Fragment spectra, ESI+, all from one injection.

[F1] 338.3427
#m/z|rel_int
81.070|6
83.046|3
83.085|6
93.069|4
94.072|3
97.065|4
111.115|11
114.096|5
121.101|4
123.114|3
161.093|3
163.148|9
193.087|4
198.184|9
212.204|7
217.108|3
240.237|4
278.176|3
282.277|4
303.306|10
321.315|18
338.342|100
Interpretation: C22H44NO+; most likely C22H43NO as [M+H]+. No structure assigned. RT = 469 s

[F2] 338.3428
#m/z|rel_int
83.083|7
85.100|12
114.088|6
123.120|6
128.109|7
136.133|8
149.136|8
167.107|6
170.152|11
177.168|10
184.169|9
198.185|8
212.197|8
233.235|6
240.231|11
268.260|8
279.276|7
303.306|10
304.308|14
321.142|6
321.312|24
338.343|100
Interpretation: The ion is C22H44NO+. RT = 470 s

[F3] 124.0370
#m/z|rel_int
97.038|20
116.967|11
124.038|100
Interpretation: Ion formula probably C4H7NNaO2+. This scan alone may not settle the call. RT = 472 s

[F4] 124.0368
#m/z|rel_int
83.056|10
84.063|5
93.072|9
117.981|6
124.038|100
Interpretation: Ion formula probably C4H7NNaO2+. This scan alone may not settle the call. RT = 473 s

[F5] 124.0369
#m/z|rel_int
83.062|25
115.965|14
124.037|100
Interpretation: Ion formula probably C4H7NNaO2+. This scan alone may not settle the call. RT = 475 s

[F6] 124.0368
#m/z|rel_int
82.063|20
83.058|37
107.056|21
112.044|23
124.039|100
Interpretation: Ion formula probably C4H7NNaO2+. This scan alone may not settle the call. RT = 476 s

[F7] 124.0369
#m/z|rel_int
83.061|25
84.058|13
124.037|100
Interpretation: Ion formula probably C4H7NNaO2+. This scan alone may not settle the call. RT = 476 s

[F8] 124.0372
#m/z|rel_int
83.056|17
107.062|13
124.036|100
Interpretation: Ion formula probably C4H7NNaO2+. This scan alone may not settle the call. RT = 477 s

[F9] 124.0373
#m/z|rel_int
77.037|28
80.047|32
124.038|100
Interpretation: C4H7NNaO2+; most likely C4H7NO2 as [M+Na]+. No structure assigned. This scan alone may not settle the call. Estimated probability 0.70. RT = 478 s.
Peak assignments: 124.038 C4H7NNaO2+ precursor; 80.047 C3H7NNa+ loss of CO2

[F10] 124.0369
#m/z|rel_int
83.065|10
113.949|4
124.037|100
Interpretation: Ion formula probably C4H7NNaO2+. This scan alone may not settle the call. RT = 479 s

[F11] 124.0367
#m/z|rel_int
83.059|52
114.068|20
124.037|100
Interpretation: Ion formula probably C4H7NNaO2+. This scan alone may not settle the call. RT = 481 s

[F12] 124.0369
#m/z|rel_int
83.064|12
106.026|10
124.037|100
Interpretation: Ion formula probably C4H7NNaO2+. This scan alone may not settle the call. RT = 482 s

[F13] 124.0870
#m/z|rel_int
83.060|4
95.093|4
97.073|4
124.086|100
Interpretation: The ion is C6H10N3+. RT = 502 s

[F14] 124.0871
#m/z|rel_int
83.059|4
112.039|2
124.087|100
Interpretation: The ion is C6H10N3+. This scan alone may not settle the call. RT = 515 s

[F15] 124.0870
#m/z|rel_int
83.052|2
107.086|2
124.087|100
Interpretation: The ion is C6H10N3+. This scan alone may not settle the call. RT = 517 s

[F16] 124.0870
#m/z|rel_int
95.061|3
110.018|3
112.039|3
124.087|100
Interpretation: C6H10N3+; most likely C6H9N3 as [M+H]+. No structure assigned. RT = 529 s

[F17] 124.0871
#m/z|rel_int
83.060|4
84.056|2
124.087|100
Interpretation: The ion is C6H10N3+. This scan alone may not settle the call. Estimated probability 0.98. RT = 530 s.
Peak assignments: 124.087 C6H10N3+ precursor; 84.056 C3H6N3+ loss of C3H4; 83.060 C4H7N2+ loss of C2H3N

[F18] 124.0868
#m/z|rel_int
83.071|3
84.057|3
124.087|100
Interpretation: The ion is C6H10N3+. This scan alone may not settle the call. RT = 548 s

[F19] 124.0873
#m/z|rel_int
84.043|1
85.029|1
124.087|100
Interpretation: Ion formula probably C6H10N3+. This scan alone may not settle the call. RT = 550 s

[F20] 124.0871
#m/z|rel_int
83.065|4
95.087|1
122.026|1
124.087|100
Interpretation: C6H10N3+; most likely C6H9N3 as [M+H]+. No structure assigned. RT = 570 s

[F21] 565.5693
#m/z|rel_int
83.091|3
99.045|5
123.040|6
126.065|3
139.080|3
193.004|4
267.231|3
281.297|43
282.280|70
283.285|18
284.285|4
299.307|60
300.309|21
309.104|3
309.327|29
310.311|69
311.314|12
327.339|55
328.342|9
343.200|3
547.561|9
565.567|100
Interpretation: Likely N-[2-(hexadecanoylamino)ethyl]octadecanamide, CCCCCCCCCCCCCCCCCC(=O)NCCNC(=O)CCCCCCCCCCCCCCC or a close isomer (C36H72N2O2, [M+H]+). Estimated probability 0.71. RT = 571 s.
Peak assignments: 565.567 C36H73N2O2+ precursor; 327.339 C20H43N2O+; 310.311 C20H40NO+; 309.327 C20H41N2+; 299.307 C18H39N2O+; 282.280 C18H36NO+; 267.231 C17H31O2+
Possible structures for C36H72N2O2 [M+H]+ (probability): N-[2-(hexadecanoylamino)ethyl]octadecanamide, CCCCCCCCCCCCCCCCCC(=O)NCCNC(=O)CCCCCCCCCCCCCCC, p=71%; other, p=29%

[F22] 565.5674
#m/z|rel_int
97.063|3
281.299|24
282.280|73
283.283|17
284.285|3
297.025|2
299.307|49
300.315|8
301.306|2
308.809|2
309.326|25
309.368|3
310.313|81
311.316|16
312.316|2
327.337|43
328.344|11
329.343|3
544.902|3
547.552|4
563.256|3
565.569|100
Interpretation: The ion is C36H73N2O2+. Estimated probability 1.00. RT = 572 s.
Peak assignments: 565.569 C36H73N2O2+ precursor; 547.552 C36H71N2O+ loss of H2O; 327.337 C20H43N2O+; 309.326 C20H41N2+; 299.307 C18H39N2O+; 282.280 C18H36NO+

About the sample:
Sample metadata: a blank or control run
